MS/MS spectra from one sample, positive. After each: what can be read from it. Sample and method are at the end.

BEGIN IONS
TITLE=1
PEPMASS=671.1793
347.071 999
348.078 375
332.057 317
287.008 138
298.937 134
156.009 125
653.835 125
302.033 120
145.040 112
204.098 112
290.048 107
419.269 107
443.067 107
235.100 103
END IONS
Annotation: [M+H]+ of C29H34O18; a weak lead is Limocitrin 3-O-sophoroside, COc1cc(-c2oc3c(OC)c(O)cc(O)c3c(=O)c2OC2OC(CO)C(O)C(O)C2OC2OC(CO)C(O)C(O)C2O)ccc1O or something close to it. Class: Flavonoids. Estimated probability 0.58. RT = 134 s.
Peak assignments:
- 298.937 C2H3O17+
- 443.067 C14H19O16+

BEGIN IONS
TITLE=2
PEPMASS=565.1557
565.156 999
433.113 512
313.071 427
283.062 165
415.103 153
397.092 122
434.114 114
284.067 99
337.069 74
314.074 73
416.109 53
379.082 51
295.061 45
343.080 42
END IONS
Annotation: [M+H]+ of C26H28O14; a weak lead is O=c1cc(-c2ccc(O)cc2)oc2c(C3OC(CO)C(O)C(O)C3OC3OC(CO)C(O)C3O)c(O)cc(O)c12 or something close to it. Class: Flavonoids. Estimated probability 0.52. RT = 135 s.
Peak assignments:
- 283.062 C16H11O5+
- 295.061 C17H11O5+
- 313.071 C17H13O6+
- 337.069 C19H13O6+
- 343.080 C18H15O7+
- 397.092 C21H17O8+
- 415.103 C21H19O9+
- 433.113 C21H21O10+
- 565.156 C26H29O14+ precursor
Ranked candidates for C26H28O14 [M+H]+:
- Isovitexin 2''-O-arabinoside, O=c1cc(-c2ccc(O)cc2)oc2cc(O)c(C3OC(CO)C(O)C(O)C3OC3OCC(O)C(O)C3O)c(O)c12 0.10
- O=c1cc(-c2ccc(O)cc2)oc2c(C3OC(CO)C(O)C(O)C3OC3OCC(O)C(O)C3O)c(O)cc(O)c12 0.06
- O=c1cc(-c2ccc(O)cc2)oc2c(C3OC(CO)C(O)C(O)C3OC3OC(CO)C(O)C3O)c(O)cc(O)c12 0.04
- something else 0.80

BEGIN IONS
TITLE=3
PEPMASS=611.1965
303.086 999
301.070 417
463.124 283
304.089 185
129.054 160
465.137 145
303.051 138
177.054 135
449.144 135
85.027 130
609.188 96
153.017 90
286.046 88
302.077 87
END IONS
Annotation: [M+H]+ of C28H34O15; a weak lead is Hesperidin, COc1ccc(C2CC(=O)c3c(O)cc(OC4OC(COC5OC(C)C(O)C(O)C5O)C(O)C(O)C4O)cc3O2)cc1O or something close to it. Class: Flavonoids. Estimated probability 0.65. RT = 137 s.
Peak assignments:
- 85.027 C4H5O2+
- 129.054 C6H9O3+
- 153.017 C7H5O4+
- 177.054 C10H9O3+
- 301.070 C16H13O6+
- 303.051 C15H11O7+
- 303.086 C16H15O6+
- 449.144 C22H25O10+
- 463.124 C22H23O11+
- 465.137 C22H25O11+
Ranked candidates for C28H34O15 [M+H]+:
- Hesperidin, COc1ccc(C2CC(=O)c3c(O)cc(OC4OC(COC5OC(C)C(O)C(O)C5O)C(O)C(O)C4O)cc3O2)cc1O 0.65
- Clematin, COc1cc(C2CC(=O)c3c(O)cc(OC4OC(COC5OC(C)C(O)C(O)C5O)C(O)C(O)C4O)cc3O2)ccc1O 0.04
- Neohesperidin, COc1ccc(C2CC(=O)c3c(O)cc(OC4OC(CO)C(O)C(O)C4OC4OC(C)C(O)C(O)C4O)cc3O2)cc1O 0.04
- COc1ccc(C=CC(=O)c2c(O)cc(OC3OC(CO)C(O)C(O)C3OC3OC(C)C(O)C(O)C3O)cc2O)cc1O 0.03
- something else 0.24

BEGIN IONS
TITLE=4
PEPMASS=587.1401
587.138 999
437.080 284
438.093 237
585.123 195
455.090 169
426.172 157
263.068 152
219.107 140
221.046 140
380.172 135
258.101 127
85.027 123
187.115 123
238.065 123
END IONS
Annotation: Tentative composition C26H28NaO14+. A better scan would help confirm this. Estimated probability 0.75. RT = 132 s.
Peak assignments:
- 85.027 C2H6NaO2+
- 437.080 C21H18NaO9+
- 455.090 C21H20NaO10+
- 587.138 C26H28NaO14+ precursor
Ranked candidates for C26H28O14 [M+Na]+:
- O=c1cc(-c2ccc(O)cc2)oc2c(C3OC(CO)C(O)C(O)C3OC3OC(CO)C(O)C3O)c(O)cc(O)c12 0.10
- O=c1cc(-c2ccc(O)cc2)oc2c(C3OC(CO)C(O)C(O)C3OC3OCC(O)C(O)C3O)c(O)cc(O)c12 0.03
- something else 0.87

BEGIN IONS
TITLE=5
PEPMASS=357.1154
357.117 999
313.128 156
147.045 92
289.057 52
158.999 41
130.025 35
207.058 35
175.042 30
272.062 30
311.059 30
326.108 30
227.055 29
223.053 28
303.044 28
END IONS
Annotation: No confident formula. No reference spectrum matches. RT = 120 s

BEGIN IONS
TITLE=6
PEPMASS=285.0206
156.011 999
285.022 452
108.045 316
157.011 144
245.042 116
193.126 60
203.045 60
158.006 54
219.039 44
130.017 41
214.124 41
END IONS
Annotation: Likely Sulfachloropyridazine, Nc1ccc(S(=O)(=O)Nc2ccc(Cl)nn2)cc1 (C10H9ClN4O2S, [M+H]+). Estimated probability 0.86. RT = 130 s.
Peak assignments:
- 108.045 C6H6NO+
- 130.017 C4H5ClN3+ (piece *Nc1ccc(Cl)nn1)
- 156.011 C6H6NO2S+ (piece *S(=O)(=O)c1ccc(N)cc1)
- 285.022 C10H10ClN4O2S+ precursor
Ranked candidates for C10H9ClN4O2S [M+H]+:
- Sulfachloropyridazine, Nc1ccc(S(=O)(=O)Nc2ccc(Cl)nn2)cc1 0.86
- Sulfaclozine, Nc1ccc(S(=O)(=O)Nc2cncc(Cl)n2)cc1 0.04
- something else 0.10

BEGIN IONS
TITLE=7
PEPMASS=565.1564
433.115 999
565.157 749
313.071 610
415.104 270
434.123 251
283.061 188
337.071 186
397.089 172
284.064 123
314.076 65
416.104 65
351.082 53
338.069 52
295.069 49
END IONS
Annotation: [M+H]+ of C26H28O14; a weak lead is O=c1cc(-c2ccc(O)cc2)oc2c(C3OC(CO)C(O)C(O)C3OC3OC(CO)C(O)C3O)c(O)cc(O)c12 or something close to it. Class: Flavonoids. Estimated probability 0.52. RT = 129 s.
Peak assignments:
- 283.061 C16H11O5+
- 313.071 C17H13O6+
- 337.071 C19H13O6+
- 397.089 C21H17O8+
- 433.115 C21H21O10+
- 565.157 C26H29O14+ precursor
Ranked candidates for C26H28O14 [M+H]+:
- Isovitexin 2''-O-arabinoside, O=c1cc(-c2ccc(O)cc2)oc2cc(O)c(C3OC(CO)C(O)C(O)C3OC3OCC(O)C(O)C3O)c(O)c12 0.10
- O=c1cc(-c2ccc(O)cc2)oc2c(C3OC(CO)C(O)C(O)C3OC3OCC(O)C(O)C3O)c(O)cc(O)c12 0.06
- O=c1cc(-c2ccc(O)cc2)oc2c(C3OC(CO)C(O)C(O)C3OC3OC(CO)C(O)C3O)c(O)cc(O)c12 0.04
- something else 0.80

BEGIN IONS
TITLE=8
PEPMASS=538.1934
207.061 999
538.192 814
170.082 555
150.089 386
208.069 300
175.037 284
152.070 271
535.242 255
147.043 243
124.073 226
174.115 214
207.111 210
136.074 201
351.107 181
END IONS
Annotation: No confident formula. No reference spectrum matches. RT = 118 s

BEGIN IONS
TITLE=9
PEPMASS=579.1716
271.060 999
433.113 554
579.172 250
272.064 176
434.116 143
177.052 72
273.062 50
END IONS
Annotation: [M+H]+ of C27H30O14; a weak lead is Isorhoifolin, CC1OC(OCC2OC(Oc3cc(O)c4c(=O)cc(-c5ccc(O)cc5)oc4c3)C(O)C(O)C2O)C(O)C(O)C1O or something close to it. Estimated probability 0.66. RT = 142 s.
Peak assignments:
- 271.060 C15H11O5+
- 433.113 C21H21O10+
- 579.172 C27H31O14+ precursor
Ranked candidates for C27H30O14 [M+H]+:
- Isorhoifolin, CC1OC(OCC2OC(Oc3cc(O)c4c(=O)cc(-c5ccc(O)cc5)oc4c3)C(O)C(O)C2O)C(O)C(O)C1O 0.66
- something else 0.34

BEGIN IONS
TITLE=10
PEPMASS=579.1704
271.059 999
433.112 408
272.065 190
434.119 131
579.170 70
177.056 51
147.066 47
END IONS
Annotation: [M+H]+ of C27H30O14; a weak lead is Isorhoifolin, CC1OC(OCC2OC(Oc3cc(O)c4c(=O)cc(-c5ccc(O)cc5)oc4c3)C(O)C(O)C2O)C(O)C(O)C1O or something close to it. Estimated probability 0.66. RT = 144 s.
Peak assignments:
- 147.066 C6H11O4+
- 177.056 C10H9O3+
- 271.059 C15H11O5+
- 433.112 C21H21O10+
- 579.170 C27H31O14+ precursor
Ranked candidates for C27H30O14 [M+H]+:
- Isorhoifolin, CC1OC(OCC2OC(Oc3cc(O)c4c(=O)cc(-c5ccc(O)cc5)oc4c3)C(O)C(O)C2O)C(O)C(O)C1O 0.66
- something else 0.34

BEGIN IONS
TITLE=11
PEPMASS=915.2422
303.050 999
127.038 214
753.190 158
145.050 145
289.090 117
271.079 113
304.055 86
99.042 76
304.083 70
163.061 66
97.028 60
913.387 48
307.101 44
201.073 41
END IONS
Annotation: C39H47O25+; most likely C39H46O25 as [M+H]+. No structure assigned. Estimated probability 0.86. RT = 145 s.
Peak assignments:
- 97.028 C5H5O2+
- 127.038 C6H7O3+
- 145.050 C6H9O4+
- 163.061 C6H11O5+
- 271.079 C12H15O7+
- 289.090 C12H17O8+
- 303.050 C15H11O7+
- 307.101 C12H19O9+

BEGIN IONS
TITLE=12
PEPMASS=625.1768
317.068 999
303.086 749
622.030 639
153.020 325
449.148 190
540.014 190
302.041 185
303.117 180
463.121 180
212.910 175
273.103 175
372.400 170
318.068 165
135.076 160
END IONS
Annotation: Composition C28H33O16+; not identified further. RT = 150 s

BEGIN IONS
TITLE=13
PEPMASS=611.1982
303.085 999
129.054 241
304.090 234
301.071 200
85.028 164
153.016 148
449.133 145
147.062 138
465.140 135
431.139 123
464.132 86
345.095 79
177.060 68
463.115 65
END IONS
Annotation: [M+H]+ of C28H34O15; a weak lead is Hesperidin, COc1ccc(C2CC(=O)c3c(O)cc(OC4OC(COC5OC(C)C(O)C(O)C5O)C(O)C(O)C4O)cc3O2)cc1O or something close to it. Class: Flavonoids. Estimated probability 0.64. RT = 122 s.
Peak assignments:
- 85.028 C4H5O2+
- 129.054 C6H9O3+
- 153.016 C7H5O4+
- 301.071 C16H13O6+
- 303.085 C16H15O6+
- 345.095 C18H17O7+
- 431.139 C15H27O14+
- 465.140 C22H25O11+
Ranked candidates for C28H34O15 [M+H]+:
- Hesperidin, COc1ccc(C2CC(=O)c3c(O)cc(OC4OC(COC5OC(C)C(O)C(O)C5O)C(O)C(O)C4O)cc3O2)cc1O 0.64
- Clematin, COc1cc(C2CC(=O)c3c(O)cc(OC4OC(COC5OC(C)C(O)C(O)C5O)C(O)C(O)C4O)cc3O2)ccc1O 0.04
- Neohesperidin, COc1ccc(C2CC(=O)c3c(O)cc(OC4OC(CO)C(O)C(O)C4OC4OC(C)C(O)C(O)C4O)cc3O2)cc1O 0.04
- COc1ccc(C=CC(=O)c2c(O)cc(OC3OC(CO)C(O)C(O)C3OC3OC(C)C(O)C(O)C3O)cc2O)cc1O 0.03
- something else 0.25

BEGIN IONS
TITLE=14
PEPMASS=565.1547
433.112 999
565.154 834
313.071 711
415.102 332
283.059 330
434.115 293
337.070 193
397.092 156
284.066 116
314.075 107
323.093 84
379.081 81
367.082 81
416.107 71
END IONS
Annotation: [M+H]+ of C26H28O14; a weak lead is O=c1cc(-c2ccc(O)cc2)oc2c(C3OC(CO)C(O)C(O)C3OC3OC(CO)C(O)C3O)c(O)cc(O)c12 or something close to it. Class: Flavonoids. Estimated probability 0.52. RT = 134 s.
Peak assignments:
- 283.059 C16H11O5+
- 313.071 C17H13O6+
- 323.093 C19H15O5+
- 337.070 C19H13O6+
- 367.082 C20H15O7+
- 397.092 C21H17O8+
- 415.102 C21H19O9+
- 433.112 C21H21O10+
- 565.154 C26H29O14+ precursor
Ranked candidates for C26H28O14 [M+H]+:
- Isovitexin 2''-O-arabinoside, O=c1cc(-c2ccc(O)cc2)oc2cc(O)c(C3OC(CO)C(O)C(O)C3OC3OCC(O)C(O)C3O)c(O)c12 0.10
- O=c1cc(-c2ccc(O)cc2)oc2c(C3OC(CO)C(O)C(O)C3OC3OCC(O)C(O)C3O)c(O)cc(O)c12 0.06
- O=c1cc(-c2ccc(O)cc2)oc2c(C3OC(CO)C(O)C(O)C3OC3OC(CO)C(O)C3O)c(O)cc(O)c12 0.04
- something else 0.80

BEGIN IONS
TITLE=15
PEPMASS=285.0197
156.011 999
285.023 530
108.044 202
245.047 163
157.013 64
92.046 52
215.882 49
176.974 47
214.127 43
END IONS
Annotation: No confident formula. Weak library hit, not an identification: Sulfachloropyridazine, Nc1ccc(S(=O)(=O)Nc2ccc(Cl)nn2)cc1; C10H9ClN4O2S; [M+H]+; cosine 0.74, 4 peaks. RT = 128 s

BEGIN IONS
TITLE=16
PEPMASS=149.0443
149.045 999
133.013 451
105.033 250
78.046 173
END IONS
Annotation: Tentative composition C5H9O5+. A better scan would help confirm this. Estimated probability 0.72. RT = 142 s.
Peak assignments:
- 133.013 C4H5O5+ (CH4 lost)
- 149.045 C5H9O5+ precursor

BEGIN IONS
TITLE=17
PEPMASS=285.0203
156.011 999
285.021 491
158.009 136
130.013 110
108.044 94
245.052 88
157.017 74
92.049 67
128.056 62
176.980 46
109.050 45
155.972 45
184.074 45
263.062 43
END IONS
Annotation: [M+H]+ of C10H9ClN4O2S; best candidate, uncertain: Sulfachloropyridazine, Nc1ccc(S(=O)(=O)Nc2ccc(Cl)nn2)cc1. Class: Benzene and substituted derivatives. Estimated probability 0.55. RT = 129 s.
Peak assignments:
- 92.049 C6H6N+
- 108.044 C6H6NO+
- 156.011 C6H6NO2S+
- 285.021 C10H10ClN4O2S+ precursor
Ranked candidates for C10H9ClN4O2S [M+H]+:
- Sulfachloropyridazine, Nc1ccc(S(=O)(=O)Nc2ccc(Cl)nn2)cc1 0.55
- Sulfaclozine, Nc1ccc(S(=O)(=O)Nc2cncc(Cl)n2)cc1 0.19
- something else 0.26

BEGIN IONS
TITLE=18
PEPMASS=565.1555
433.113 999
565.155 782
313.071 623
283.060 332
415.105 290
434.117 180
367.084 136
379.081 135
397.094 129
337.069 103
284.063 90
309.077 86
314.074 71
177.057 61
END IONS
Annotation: [M+H]+ of C26H28O14; a weak lead is O=c1cc(-c2ccc(O)cc2)oc2c(C3OC(CO)C(O)C(O)C3OC3OC(CO)C(O)C3O)c(O)cc(O)c12 or something close to it. Class: Flavonoids. Estimated probability 0.52. RT = 127 s.
Peak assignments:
- 283.060 C16H11O5+
- 309.077 C18H13O5+
- 313.071 C17H13O6+
- 337.069 C19H13O6+
- 367.084 C13H19O12+
- 433.113 C21H21O10+
- 565.155 C26H29O14+ precursor
Ranked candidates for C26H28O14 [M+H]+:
- Isovitexin 2''-O-arabinoside, O=c1cc(-c2ccc(O)cc2)oc2cc(O)c(C3OC(CO)C(O)C(O)C3OC3OCC(O)C(O)C3O)c(O)c12 0.10
- O=c1cc(-c2ccc(O)cc2)oc2c(C3OC(CO)C(O)C(O)C3OC3OCC(O)C(O)C3O)c(O)cc(O)c12 0.06
- O=c1cc(-c2ccc(O)cc2)oc2c(C3OC(CO)C(O)C(O)C3OC3OC(CO)C(O)C3O)c(O)cc(O)c12 0.04
- something else 0.80

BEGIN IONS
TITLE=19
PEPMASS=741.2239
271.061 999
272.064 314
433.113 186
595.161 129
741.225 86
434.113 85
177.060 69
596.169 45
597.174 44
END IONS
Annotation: C33H41O19+; most likely C33H40O19 as [M+H]+. No structure assigned. Estimated probability 0.83. RT = 116 s.
Peak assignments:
- 271.061 C15H11O5+
- 433.113 C21H21O10+
- 595.161 C27H31O15+
- 741.225 C33H41O19+ precursor

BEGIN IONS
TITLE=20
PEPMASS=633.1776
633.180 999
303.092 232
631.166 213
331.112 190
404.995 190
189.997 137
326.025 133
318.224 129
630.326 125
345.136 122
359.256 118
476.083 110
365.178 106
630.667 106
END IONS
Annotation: [M+Na]+ of C28H34O15; a weak lead is Hesperidin, COc1ccc(C2CC(=O)c3c(O)cc(OC4OC(COC5OC(C)C(O)C(O)C5O)C(O)C(O)C4O)cc3O2)cc1O or something close to it. A better scan would help confirm this. Estimated probability 0.52. RT = 138 s.
Peak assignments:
- 303.092 C9H19O11+
- 345.136 C12H25O11+
- 404.995 C13H9O15+
- 633.180 C28H34NaO15+ precursor
Ranked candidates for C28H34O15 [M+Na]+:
- Hesperidin, COc1ccc(C2CC(=O)c3c(O)cc(OC4OC(COC5OC(C)C(O)C(O)C5O)C(O)C(O)C4O)cc3O2)cc1O 0.26
- Clematin, COc1cc(C2CC(=O)c3c(O)cc(OC4OC(COC5OC(C)C(O)C(O)C5O)C(O)C(O)C4O)cc3O2)ccc1O 0.05
- something else 0.69

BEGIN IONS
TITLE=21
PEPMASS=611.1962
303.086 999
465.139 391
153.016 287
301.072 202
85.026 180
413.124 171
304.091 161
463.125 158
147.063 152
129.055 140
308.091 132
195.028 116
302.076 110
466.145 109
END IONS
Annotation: [M+H]+ of C28H34O15; probably Neohesperidin, COc1ccc(C2CC(=O)c3c(O)cc(OC4OC(CO)C(O)C(O)C4OC4OC(C)C(O)C(O)C4O)cc3O2)cc1O or a near isomer. Estimated probability 0.87. RT = 121 s.
Peak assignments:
- 129.055 C6H9O3+
- 195.028 C9H7O5+
- 301.072 C16H13O6+
- 303.086 C16H15O6+
- 413.124 C22H21O8+
- 463.125 C22H23O11+
- 465.139 C22H25O11+
Ranked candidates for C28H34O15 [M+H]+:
- Hesperidin, COc1ccc(C2CC(=O)c3c(O)cc(OC4OC(COC5OC(C)C(O)C(O)C5O)C(O)C(O)C4O)cc3O2)cc1O 0.30
- Neohesperidin, COc1ccc(C2CC(=O)c3c(O)cc(OC4OC(CO)C(O)C(O)C4OC4OC(C)C(O)C(O)C4O)cc3O2)cc1O 0.04
- something else 0.66

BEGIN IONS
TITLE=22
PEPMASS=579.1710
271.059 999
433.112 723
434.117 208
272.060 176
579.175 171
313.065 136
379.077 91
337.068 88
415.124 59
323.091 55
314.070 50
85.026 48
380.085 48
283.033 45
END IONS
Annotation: [M+H]+ of C27H30O14; a weak lead is Isorhoifolin, CC1OC(OCC2OC(Oc3cc(O)c4c(=O)cc(-c5ccc(O)cc5)oc4c3)C(O)C(O)C2O)C(O)C(O)C1O or something close to it. Estimated probability 0.64. RT = 137 s.
Peak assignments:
- 271.059 C15H11O5+
- 323.091 C19H15O5+
- 337.068 C19H13O6+
- 415.124 C18H23O11+
- 433.112 C21H21O10+
- 579.175 C27H31O14+ precursor
Ranked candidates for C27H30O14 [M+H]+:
- Isorhoifolin, CC1OC(OCC2OC(Oc3cc(O)c4c(=O)cc(-c5ccc(O)cc5)oc4c3)C(O)C(O)C2O)C(O)C(O)C1O 0.64
- something else 0.36

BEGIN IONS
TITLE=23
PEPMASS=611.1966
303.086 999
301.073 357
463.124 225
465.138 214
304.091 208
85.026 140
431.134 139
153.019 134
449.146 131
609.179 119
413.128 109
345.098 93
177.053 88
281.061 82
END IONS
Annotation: [M+H]+ of C28H34O15; a weak lead is Hesperidin, COc1ccc(C2CC(=O)c3c(O)cc(OC4OC(COC5OC(C)C(O)C(O)C5O)C(O)C(O)C4O)cc3O2)cc1O or something close to it. Class: Flavonoids. Estimated probability 0.65. RT = 124 s.
Peak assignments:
- 177.053 C10H9O3+
- 303.086 C16H15O6+
- 345.098 C18H17O7+
- 413.128 C15H25O13+
- 431.134 C22H23O9+
- 449.146 C22H25O10+
- 463.124 C22H23O11+
- 465.138 C22H25O11+
Ranked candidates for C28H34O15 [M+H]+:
- Hesperidin, COc1ccc(C2CC(=O)c3c(O)cc(OC4OC(COC5OC(C)C(O)C(O)C5O)C(O)C(O)C4O)cc3O2)cc1O 0.65
- Clematin, COc1cc(C2CC(=O)c3c(O)cc(OC4OC(COC5OC(C)C(O)C(O)C5O)C(O)C(O)C4O)cc3O2)ccc1O 0.04
- Neohesperidin, COc1ccc(C2CC(=O)c3c(O)cc(OC4OC(CO)C(O)C(O)C4OC4OC(C)C(O)C(O)C4O)cc3O2)cc1O 0.04
- COc1ccc(C=CC(=O)c2c(O)cc(OC3OC(CO)C(O)C(O)C3OC3OC(C)C(O)C(O)C3O)cc2O)cc1O 0.03
- something else 0.24

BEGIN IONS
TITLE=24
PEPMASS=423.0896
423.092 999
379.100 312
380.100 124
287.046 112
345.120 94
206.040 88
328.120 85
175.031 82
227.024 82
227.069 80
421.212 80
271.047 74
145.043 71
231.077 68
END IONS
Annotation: Tentative composition C17H20NaO11+. A better scan would help confirm this. RT = 146 s

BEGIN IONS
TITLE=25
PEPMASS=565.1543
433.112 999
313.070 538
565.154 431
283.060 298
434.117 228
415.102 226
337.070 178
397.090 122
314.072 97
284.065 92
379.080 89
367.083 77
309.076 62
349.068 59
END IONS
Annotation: [M+H]+ of C26H28O14; a weak lead is O=c1cc(-c2ccc(O)cc2)oc2c(C3OC(CO)C(O)C(O)C3OC3OC(CO)C(O)C3O)c(O)cc(O)c12 or something close to it. Class: Flavonoids. Estimated probability 0.52. RT = 133 s.
Peak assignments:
- 283.060 C16H11O5+
- 309.076 C18H13O5+
- 313.070 C17H13O6+
- 337.070 C19H13O6+
- 397.090 C21H17O8+
- 415.102 C21H19O9+
- 433.112 C21H21O10+
- 565.154 C26H29O14+ precursor
Ranked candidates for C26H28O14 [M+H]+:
- Isovitexin 2''-O-arabinoside, O=c1cc(-c2ccc(O)cc2)oc2cc(O)c(C3OC(CO)C(O)C(O)C3OC3OCC(O)C(O)C3O)c(O)c12 0.10
- O=c1cc(-c2ccc(O)cc2)oc2c(C3OC(CO)C(O)C(O)C3OC3OCC(O)C(O)C3O)c(O)cc(O)c12 0.06
- O=c1cc(-c2ccc(O)cc2)oc2c(C3OC(CO)C(O)C(O)C3OC3OC(CO)C(O)C3O)c(O)cc(O)c12 0.04
- something else 0.80

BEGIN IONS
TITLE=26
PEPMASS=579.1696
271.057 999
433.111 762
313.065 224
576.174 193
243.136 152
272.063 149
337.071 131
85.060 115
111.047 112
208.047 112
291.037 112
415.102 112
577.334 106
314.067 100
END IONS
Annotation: C27H31O14+; most likely C27H30O14 as [M+H]+. No structure assigned. RT = 133 s

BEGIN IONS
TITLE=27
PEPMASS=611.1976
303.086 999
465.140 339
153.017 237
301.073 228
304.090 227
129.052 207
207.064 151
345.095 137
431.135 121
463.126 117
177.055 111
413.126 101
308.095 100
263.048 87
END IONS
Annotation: [M+H]+ of C28H34O15; a weak lead is Hesperidin, COc1ccc(C2CC(=O)c3c(O)cc(OC4OC(COC5OC(C)C(O)C(O)C5O)C(O)C(O)C4O)cc3O2)cc1O or something close to it. Class: Flavonoids. Estimated probability 0.64. RT = 119 s.
Peak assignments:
- 153.017 C7H5O4+
- 177.055 C10H9O3+
- 207.064 C11H11O4+
- 301.073 C9H17O11+
- 303.086 C16H15O6+
- 345.095 C18H17O7+
- 413.126 C15H25O13+
- 431.135 C22H23O9+
- 465.140 C22H25O11+
Ranked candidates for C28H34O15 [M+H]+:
- Hesperidin, COc1ccc(C2CC(=O)c3c(O)cc(OC4OC(COC5OC(C)C(O)C(O)C5O)C(O)C(O)C4O)cc3O2)cc1O 0.64
- Clematin, COc1cc(C2CC(=O)c3c(O)cc(OC4OC(COC5OC(C)C(O)C(O)C5O)C(O)C(O)C4O)cc3O2)ccc1O 0.04
- Neohesperidin, COc1ccc(C2CC(=O)c3c(O)cc(OC4OC(CO)C(O)C(O)C4OC4OC(C)C(O)C(O)C4O)cc3O2)cc1O 0.04
- COc1ccc(C=CC(=O)c2c(O)cc(OC3OC(CO)C(O)C(O)C3OC3OC(C)C(O)C(O)C3O)cc2O)cc1O 0.03
- something else 0.25

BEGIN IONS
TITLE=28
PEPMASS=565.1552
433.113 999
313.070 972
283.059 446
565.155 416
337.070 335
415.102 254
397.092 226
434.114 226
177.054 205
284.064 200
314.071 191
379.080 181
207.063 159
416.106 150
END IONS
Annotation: [M+H]+ of C26H28O14; a weak lead is O=c1cc(-c2ccc(O)cc2)oc2c(C3OC(CO)C(O)C(O)C3OC3OC(CO)C(O)C3O)c(O)cc(O)c12 or something close to it. Estimated probability 0.52. RT = 123 s.
Peak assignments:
- 177.054 C10H9O3+
- 207.063 C11H11O4+
- 283.059 C16H11O5+
- 313.070 C17H13O6+
- 337.070 C19H13O6+
- 397.092 C21H17O8+
- 415.102 C21H19O9+
- 433.113 C21H21O10+
- 565.155 C26H29O14+ precursor
Ranked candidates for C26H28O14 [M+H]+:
- Isovitexin 2''-O-arabinoside, O=c1cc(-c2ccc(O)cc2)oc2cc(O)c(C3OC(CO)C(O)C(O)C3OC3OCC(O)C(O)C3O)c(O)c12 0.10
- O=c1cc(-c2ccc(O)cc2)oc2c(C3OC(CO)C(O)C(O)C3OC3OCC(O)C(O)C3O)c(O)cc(O)c12 0.06
- O=c1cc(-c2ccc(O)cc2)oc2c(C3OC(CO)C(O)C(O)C3OC3OC(CO)C(O)C3O)c(O)cc(O)c12 0.04
- something else 0.80

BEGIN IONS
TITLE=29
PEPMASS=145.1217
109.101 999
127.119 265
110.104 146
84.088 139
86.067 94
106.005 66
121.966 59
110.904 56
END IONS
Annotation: C8H17O2+; most likely C8H16O2 as [M+H]+. No structure assigned. A better scan would help confirm this. Estimated probability 0.84. RT = 127 s.
Peak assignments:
- 109.101 C8H13+ (2 H2O lost)
Ranked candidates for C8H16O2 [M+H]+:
- 2,2,3-trimethyloxan-4-ol, CC1C(O)CCOC1(C)C 0.10
- 3-methylideneheptane-2,6-diol, C=C(CCC(C)O)C(C)O 0.06
- something else 0.84

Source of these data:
Organism: Citrus sinensis
Instrument: maXis 4G
Material: leaf
Strain: Valencia orange
Extract: ethanol
Dataset: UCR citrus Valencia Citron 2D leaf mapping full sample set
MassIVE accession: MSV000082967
